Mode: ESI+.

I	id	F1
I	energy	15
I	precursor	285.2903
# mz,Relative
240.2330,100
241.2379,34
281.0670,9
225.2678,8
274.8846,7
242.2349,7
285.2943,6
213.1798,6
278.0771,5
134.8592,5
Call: Best ion formula, uncertain: C17H37N2O+. Estimated probability 0.58. RT = 7.3 min.
Structure candidates for C17H36N2O [M+H]+, most likely first: N-[2-(dimethylamino)ethyl]tridecanamide, CCCCCCCCCCCCC(=O)NCCN(C)C: 0.14; N-[3-(Dimethylamino)propyl]dodecanamide, CCCCCCCCCCCC(=O)NCCCN(C)C: 0.11; other: 0.75
Peak formulas, by exact mass: 240.2330 C15H30NO+ (loss of C2H7N)

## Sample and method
Mass spectrometer: Waters SYNAPT G2-S
